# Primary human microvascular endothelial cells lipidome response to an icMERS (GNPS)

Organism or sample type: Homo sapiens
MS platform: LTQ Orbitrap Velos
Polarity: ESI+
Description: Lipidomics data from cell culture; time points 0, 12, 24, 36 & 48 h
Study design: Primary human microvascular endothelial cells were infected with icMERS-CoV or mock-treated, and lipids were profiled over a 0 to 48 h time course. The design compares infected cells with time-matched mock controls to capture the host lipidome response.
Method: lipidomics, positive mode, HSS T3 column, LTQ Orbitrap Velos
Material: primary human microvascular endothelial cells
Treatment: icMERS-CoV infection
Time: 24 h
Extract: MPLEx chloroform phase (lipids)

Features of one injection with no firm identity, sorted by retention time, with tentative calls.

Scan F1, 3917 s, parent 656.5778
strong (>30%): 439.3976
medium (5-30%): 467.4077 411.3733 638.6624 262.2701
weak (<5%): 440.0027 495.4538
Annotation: Tentative composition C39H78NO6+.

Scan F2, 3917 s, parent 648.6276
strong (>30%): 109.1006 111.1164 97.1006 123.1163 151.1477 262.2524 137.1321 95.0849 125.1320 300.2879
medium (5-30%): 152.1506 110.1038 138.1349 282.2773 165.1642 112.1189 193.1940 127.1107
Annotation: Formula candidates: C42H82NO3+, score 0.66. Top candidate: [M+H]+ of C42H81NO3. Assuming C42H82NO3+: assigned ions: 300.2879 C18H38NO2+, 282.2773 C18H36NO+, 262.2524 C18H32N+, 193.1940 C14H25+, 165.1642 C12H21+, 151.1477 C11H19+, 137.1321 C10H17+, 127.1107 C8H15O+, 125.1320 C9H17+, 123.1163 C9H15+, 111.1164 C8H15+, 109.1006 C8H13+, 97.1006 C7H13+, 95.0849 C7H11+.

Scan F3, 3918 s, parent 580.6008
strong (>30%): 313.3203 109.1007 [C8H13+] 123.1164 [C9H15+] 534.5585 [C36H72NO+ (C2H6O lost)] 562.5829 314.3253 95.0849 [C7H11+]
medium (5-30%): 506.5651 [C35H72N+ (C3H6O2 lost)] 225.2203 [C15H29O+] 284.2930 [C18H38NO+] 312.3248 [C20H42NO+] 285.2974 97.1006 [C7H13+] 323.3301 [C22H43O+] 111.1161 [C8H15+] 267.2667 [C18H35O+] 324.3618 [C22H46N+] 256.2630 [C16H34NO+]
Annotation: Tentative composition C38H78NO2+. A better scan would help confirm this. Estimated probability 0.77.
